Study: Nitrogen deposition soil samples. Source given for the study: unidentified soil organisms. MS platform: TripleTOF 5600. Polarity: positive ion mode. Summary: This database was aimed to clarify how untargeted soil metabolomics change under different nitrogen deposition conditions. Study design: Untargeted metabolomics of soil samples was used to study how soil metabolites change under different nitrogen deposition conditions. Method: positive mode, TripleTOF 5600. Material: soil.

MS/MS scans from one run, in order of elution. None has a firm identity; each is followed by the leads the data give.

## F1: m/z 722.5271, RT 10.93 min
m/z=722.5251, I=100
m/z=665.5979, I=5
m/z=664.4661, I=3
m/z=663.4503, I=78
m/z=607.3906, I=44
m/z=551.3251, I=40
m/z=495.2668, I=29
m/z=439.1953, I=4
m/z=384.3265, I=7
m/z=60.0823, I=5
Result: Neutral losses: C3H9N to 663.4503. Small ions: 60.0823 C3H10N+. No formula scored well. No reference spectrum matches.

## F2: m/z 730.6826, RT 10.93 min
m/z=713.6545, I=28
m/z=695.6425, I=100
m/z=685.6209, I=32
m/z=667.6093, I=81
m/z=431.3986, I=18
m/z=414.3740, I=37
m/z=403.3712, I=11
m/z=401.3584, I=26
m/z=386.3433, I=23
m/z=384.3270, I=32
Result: Neutral losses: NH3 to 713.6545, H2O + NH3 to 695.6425, C2H7N to 685.6209. Candidate ion formulas, none certain: C46H88N3O3+, score 0.17. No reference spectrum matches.

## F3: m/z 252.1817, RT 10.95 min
m/z=207.1576, I=5 = C10H23O4+
m/z=151.0947, I=11
m/z=145.1222, I=5 = C8H17O2+
m/z=101.0953, I=6 = C6H13O+
m/z=89.0608, I=31 = C4H9O2+
m/z=80.0514, I=4
m/z=73.0292, I=100 = C3H5O2+
m/z=57.0721, I=11
m/z=55.0560, I=6
m/z=45.0360, I=31
Result: [M+NH4]+ of C11H22O5; best candidate, uncertain: 2-[2-(2-butoxyethoxy)ethoxy]ethyl formate, CCCCOCCOCCOCCOC=O. Likely class: Carboxylic acids and derivatives. (p = 0.60).
Candidates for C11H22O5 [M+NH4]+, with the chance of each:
  2-[2-(2-butoxyethoxy)ethoxy]ethyl formate, CCCCOCCOCCOCCOC=O (0.60)
  not listed (0.40)

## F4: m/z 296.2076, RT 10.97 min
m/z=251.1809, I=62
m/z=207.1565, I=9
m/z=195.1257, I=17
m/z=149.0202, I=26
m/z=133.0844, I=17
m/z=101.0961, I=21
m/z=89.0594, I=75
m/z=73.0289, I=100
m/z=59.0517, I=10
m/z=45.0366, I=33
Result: Small ions: 89.0594 C4H9O2+, 73.0289 C3H5O2+. No formula scored well. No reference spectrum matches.

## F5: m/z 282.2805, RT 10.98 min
m/z=282.2805, I=82 = C18H36NO+ precursor
m/z=247.2462, I=57
m/z=135.1161, I=47 = C10H15+
m/z=97.1022, I=58 = C7H13+
m/z=95.0877, I=56
m/z=93.0714, I=61 = C7H9+
m/z=83.0870, I=67 = C6H11+
m/z=81.0686, I=42 = C6H9+
m/z=69.0713, I=100 = C5H9+
m/z=55.0560, I=68
Result: A weak lead: FA 18:1 amide, C18H35NO, [M+H]+. (p = 0.55)

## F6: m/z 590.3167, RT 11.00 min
m/z=590.3162, I=44 = C28H48NO12+ precursor
m/z=573.3848, I=33
m/z=573.3316, I=15
m/z=573.3192, I=13
m/z=573.2899, I=100 = C28H45O12+
m/z=373.1879, I=33 = C18H29O8+
m/z=227.1319, I=22
m/z=201.1146, I=14
m/z=173.0835, I=37
m/z=129.0551, I=9 = C6H9O3+
Result: The ion is C28H48NO12+. This scan alone may not settle the call. (p = 0.92)

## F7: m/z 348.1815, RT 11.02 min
m/z=189.0863, I=8
m/z=181.0840, I=19
m/z=163.0765, I=23 = C10H11O2+
m/z=147.0819, I=9 = C10H11O+
m/z=145.0662, I=13 = C10H9O+
m/z=133.0655, I=100 = C9H9O+
m/z=121.0653, I=9 = C8H9O+
m/z=107.0496, I=43 = C7H7O+
m/z=105.0706, I=43 = C8H9+
m/z=91.0562, I=10
Result: C19H26NO5+; most likely C19H22O5 as [M+NH4]+. No structure assigned. (p = 0.74).
Candidates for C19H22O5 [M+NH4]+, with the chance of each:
  OCC(O)COc1ccc(Cc2ccc(OCC3CO3)cc2)cc1 (0.13)
  OCC(O)COc1ccccc1Cc1ccccc1OCC1CO1 (0.06)
  OCC(O)COc1ccccc1Cc1ccc(OCC2CO2)cc1 (0.05)
  not listed (0.76)

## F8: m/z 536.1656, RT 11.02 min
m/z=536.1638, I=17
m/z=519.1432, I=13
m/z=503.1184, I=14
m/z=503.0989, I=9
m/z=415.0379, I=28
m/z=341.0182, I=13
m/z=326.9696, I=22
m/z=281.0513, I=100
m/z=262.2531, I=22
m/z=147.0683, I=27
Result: Likely siloxane background ion. (p = 0.95)

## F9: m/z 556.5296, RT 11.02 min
m/z=556.5293, I=62 = C34H70NO4+ precursor
m/z=538.5171, I=100 = C34H68NO3+
m/z=520.5034, I=20
m/z=300.2873, I=14 = C18H38NO2+
m/z=299.2548, I=7
m/z=297.2380, I=7
m/z=282.2789, I=17 = C18H36NO+
m/z=266.2831, I=5 = C18H36N+
m/z=264.2675, I=9 = C18H34N+
m/z=256.2646, I=12 = C16H34NO+
Result: Probably Cer 34:0;O3, C34H69NO4, as [M+H]+. (p = 0.73)

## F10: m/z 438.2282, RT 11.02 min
m/z=353.1255, I=21
m/z=223.1161, I=6
m/z=181.0861, I=30 = C10H13O3+
m/z=163.0755, I=47 = C10H11O2+
m/z=133.0641, I=100 = C9H9O+
m/z=121.0670, I=16
m/z=118.0849, I=12
m/z=107.0502, I=38 = C7H7O+
m/z=105.0720, I=25
m/z=91.0545, I=49 = C7H7+
Result: Best ion formula, uncertain: C26H32NO5+. (p = 0.85)

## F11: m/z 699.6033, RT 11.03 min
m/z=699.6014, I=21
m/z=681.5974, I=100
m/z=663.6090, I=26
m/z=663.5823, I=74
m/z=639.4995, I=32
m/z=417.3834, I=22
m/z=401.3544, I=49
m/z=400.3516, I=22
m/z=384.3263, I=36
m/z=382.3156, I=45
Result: Neutral losses: H2O to 681.5974, 2 H2O to 663.5823. No formula scored well. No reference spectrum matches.

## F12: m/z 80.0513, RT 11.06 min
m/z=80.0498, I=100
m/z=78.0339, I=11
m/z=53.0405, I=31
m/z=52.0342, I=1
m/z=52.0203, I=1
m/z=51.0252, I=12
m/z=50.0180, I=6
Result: The ion is C5H6N+.

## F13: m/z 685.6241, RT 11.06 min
m/z=685.6251, I=22 = C44H81N2O3+ precursor
m/z=667.6146, I=100 = C44H79N2O2+
m/z=403.3676, I=20 = C26H47N2O+
m/z=401.3556, I=15 = C26H45N2O+
m/z=386.3442, I=48 = C26H44NO+
m/z=384.3273, I=26 = C26H42NO+
m/z=381.3860, I=7 = C24H49N2O+
m/z=355.3011, I=4
m/z=105.0707, I=4 = C8H9+
Result: C44H81N2O3+; most likely C44H80N2O3 as [M+H]+. No structure assigned. Likely class: Fatty Acyls. (p = 0.88).
Candidates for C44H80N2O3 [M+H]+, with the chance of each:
  CCCCCCCCCCCCCCCCCC(=O)NCc1cccc(CNC(=O)CCCCCCCCCCC(O)CCCCCC)c1 (0.23)
  CCCCCCCCCCCCCCCCCC(=O)NCc1cccc(CNC(=O)CCCCCCCCCCCCCCCCCO)c1 (in silico) (0.03)
  not listed (0.74)

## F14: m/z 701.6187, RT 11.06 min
m/z=701.6160, I=38 = C44H81N2O4+ precursor
m/z=683.6068, I=23 = C44H79N2O3+
m/z=666.5986, I=8
m/z=665.5958, I=100 = C44H77N2O2+
m/z=401.3528, I=40 = C26H45N2O+
m/z=384.3261, I=51 = C26H42NO+
m/z=355.3003, I=6 = C25H39O+
Result: [M+H]+ of C44H80N2O4; a weak lead is CCCCCCC(O)CCCCCCCCCCC(=O)NCc1cccc(CNC(=O)CCCCCCCCCCC(O)CCCCCC)c1 or something close to it. Likely class: Fatty Acyls. (p = 0.55).
Candidates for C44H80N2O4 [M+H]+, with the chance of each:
  CCCCCCC(O)CCCCCCCCCCC(=O)NCc1cccc(CNC(=O)CCCCCCCCCCC(O)CCCCCC)c1 (0.55)
  CCCCCCC(O)CCCCCCCCCCC(=O)NCc1ccc(CNC(=O)CCCCCCCCCCC(O)CCCCCC)cc1 (0.05)
  not listed (0.40)

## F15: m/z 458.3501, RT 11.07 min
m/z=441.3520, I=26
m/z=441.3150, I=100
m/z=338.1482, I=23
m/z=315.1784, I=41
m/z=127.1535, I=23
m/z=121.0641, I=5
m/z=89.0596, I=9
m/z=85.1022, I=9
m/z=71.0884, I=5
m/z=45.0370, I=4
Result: Small ions: 89.0596 C4H9O2+, 85.1022 C6H13+. No formula scored well. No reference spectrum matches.

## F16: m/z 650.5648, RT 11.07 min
m/z=632.4952, I=8
m/z=591.5139, I=8
m/z=591.4897, I=100
m/z=591.4575, I=8
m/z=509.4908, I=46 = C33H65O3+
m/z=388.3704, I=28
m/z=388.3482, I=9
m/z=381.2742, I=9
m/z=346.3110, I=23 = C23H40NO+
m/z=304.2659, I=35 = C20H34NO+
Result: Best ion formula, uncertain: C40H76NO5+. This scan alone may not settle the call. (p = 0.57)

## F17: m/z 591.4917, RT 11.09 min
m/z=591.4917, I=97 = C39H63N2O2+ precursor
m/z=574.4176, I=8
m/z=574.3020, I=7
m/z=388.3578, I=100 = C26H46NO+
m/z=381.2909, I=21 = C25H37N2O+
m/z=346.3096, I=51 = C23H40NO+
m/z=339.2580, I=7
m/z=339.2385, I=6
m/z=304.2633, I=54 = C20H34NO+
m/z=297.2035, I=4
Result: C39H63N2O2+; most likely C39H62N2O2 as [M+H]+. No structure assigned. (p = 0.89).
Candidates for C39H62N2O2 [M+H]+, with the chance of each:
  CCCCCCCCCCCCCC(=O)N(C(=O)Nc1c(C(C)C)cccc1C(C)C)c1c(C(C)C)cccc1C(C)C (in silico) (0.19)
  not listed (0.81)

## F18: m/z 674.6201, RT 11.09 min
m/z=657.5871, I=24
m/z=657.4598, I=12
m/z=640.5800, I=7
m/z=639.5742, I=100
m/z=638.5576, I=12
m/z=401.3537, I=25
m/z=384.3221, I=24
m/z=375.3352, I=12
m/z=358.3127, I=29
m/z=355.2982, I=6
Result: Best ion formula, uncertain: C42H80N3O3+. Another ion of the same compound would help confirm this.

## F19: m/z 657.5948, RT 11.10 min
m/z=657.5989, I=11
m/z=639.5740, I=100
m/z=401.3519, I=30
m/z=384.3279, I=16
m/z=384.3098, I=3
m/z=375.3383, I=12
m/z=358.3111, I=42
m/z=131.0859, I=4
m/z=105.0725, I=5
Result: C42H77N2O3+; most likely C42H76N2O3 as [M+H]+. No structure assigned.

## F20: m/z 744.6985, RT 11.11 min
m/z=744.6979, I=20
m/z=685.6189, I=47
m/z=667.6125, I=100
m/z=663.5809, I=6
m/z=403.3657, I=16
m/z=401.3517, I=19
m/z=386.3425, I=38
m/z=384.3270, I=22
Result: Candidate ion formulas, none certain: C47H90N3O3+, score 0.44. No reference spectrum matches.

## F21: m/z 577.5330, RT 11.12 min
m/z=560.5188, I=4
m/z=559.5237, I=100 = C36H67N2O2+
m/z=559.4972, I=16
m/z=559.4709, I=5
m/z=541.5397, I=11
m/z=541.5204, I=12
m/z=541.5042, I=11
m/z=333.2871, I=11 = C21H37N2O+
m/z=315.2843, I=4
Result: Best ion formula, uncertain: C36H69N2O3+. (p = 0.56).
Candidates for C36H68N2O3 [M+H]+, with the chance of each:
  2,3-bis(2-hydroxypentadecylamino)phenol, CCCCCCCCCCCCCC(O)CNc1cccc(O)c1NCC(O)CCCCCCCCCCCCC (0.20)
  not listed (0.80)

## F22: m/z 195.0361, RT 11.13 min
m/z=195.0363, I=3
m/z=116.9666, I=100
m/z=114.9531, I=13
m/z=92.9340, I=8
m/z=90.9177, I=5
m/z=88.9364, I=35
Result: Likely inorganic or metal-containing ion. (p = 0.80)

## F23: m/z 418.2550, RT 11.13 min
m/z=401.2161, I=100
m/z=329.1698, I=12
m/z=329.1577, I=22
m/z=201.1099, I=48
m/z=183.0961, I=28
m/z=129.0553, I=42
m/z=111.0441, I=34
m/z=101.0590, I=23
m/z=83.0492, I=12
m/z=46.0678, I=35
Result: Candidate ion formulas, none certain: C19H36N3O7+, score 0.10. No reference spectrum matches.

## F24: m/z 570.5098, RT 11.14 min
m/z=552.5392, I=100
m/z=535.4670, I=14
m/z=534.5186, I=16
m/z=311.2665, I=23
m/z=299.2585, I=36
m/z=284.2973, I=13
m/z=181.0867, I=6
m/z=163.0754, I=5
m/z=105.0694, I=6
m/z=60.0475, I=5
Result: The ion is C34H68NO5+. This scan alone may not settle the call.

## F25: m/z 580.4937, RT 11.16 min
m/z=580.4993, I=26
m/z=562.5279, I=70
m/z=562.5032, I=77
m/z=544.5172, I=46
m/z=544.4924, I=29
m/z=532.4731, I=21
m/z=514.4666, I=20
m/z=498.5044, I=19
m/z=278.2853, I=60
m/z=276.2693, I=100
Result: Best ion formula, uncertain: C35H66NO5+.

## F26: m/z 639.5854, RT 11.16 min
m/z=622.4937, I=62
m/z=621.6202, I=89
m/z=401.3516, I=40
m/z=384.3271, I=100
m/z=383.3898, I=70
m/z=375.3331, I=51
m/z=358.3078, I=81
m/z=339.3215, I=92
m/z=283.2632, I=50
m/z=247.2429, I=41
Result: Best ion formula, uncertain: C40H79O5+. This scan alone may not settle the call.

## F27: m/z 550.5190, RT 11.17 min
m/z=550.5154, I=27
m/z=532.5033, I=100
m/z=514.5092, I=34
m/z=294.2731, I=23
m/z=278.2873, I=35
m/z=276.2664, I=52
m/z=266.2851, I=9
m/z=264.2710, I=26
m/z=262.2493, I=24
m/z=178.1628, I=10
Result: Best ion formula, uncertain: C35H68NO3+. This scan alone may not settle the call.

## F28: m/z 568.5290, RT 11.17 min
m/z=568.5248, I=9 = C35H70NO4+ precursor
m/z=550.6315, I=7
m/z=550.5217, I=100 = C35H68NO3+
m/z=532.5114, I=22 = C35H66NO2+
m/z=326.2705, I=14 = C19H36NO3+
m/z=296.2906, I=5
m/z=278.2842, I=37 = C19H36N+
m/z=266.2784, I=6
m/z=264.2655, I=19
m/z=195.0371, I=5
Result: A weak lead: Cer 35:1;O3, C35H69NO4, [M+H]+. (p = 0.51)

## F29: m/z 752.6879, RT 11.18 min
m/z=735.6611, I=100 = C45H87N2O5+
m/z=717.6526, I=69 = C45H85N2O4+
m/z=495.4089, I=20 = C30H55O5+
m/z=425.3720, I=51 = C25H49N2O3+
m/z=407.3598, I=22 = C25H47N2O2+
m/z=384.3311, I=19
m/z=293.2834, I=20 = C20H37O+
m/z=185.1298, I=20 = C9H17N2O2+
m/z=115.0867, I=22 = C5H11N2O+
m/z=70.0671, I=18
Result: Best ion formula, uncertain: C45H90N3O5+. (p = 0.54).
Candidates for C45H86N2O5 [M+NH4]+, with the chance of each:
  CCCCCCCCC=CCCCCCCCCCC(=O)OC(CCCCCCCCCCC)CCCCCCCC(=O)NC(CCCN)C(=O)O (0.21)
  CCCCCCCCC=CCCCCCCCCCC(=O)OC(CCCCCCCCCCCCCCCCC)CC(=O)NC(CCCN)C(=O)O (in silico) (0.04)
  not listed (0.75)

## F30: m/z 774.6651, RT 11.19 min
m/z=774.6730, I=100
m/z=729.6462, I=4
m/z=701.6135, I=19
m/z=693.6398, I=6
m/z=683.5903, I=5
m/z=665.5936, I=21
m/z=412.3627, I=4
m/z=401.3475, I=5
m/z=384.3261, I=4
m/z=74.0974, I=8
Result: Neutral losses: CH3NO to 729.6462. Small ions: 74.0974 C4H12N+. No formula scored well. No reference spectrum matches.
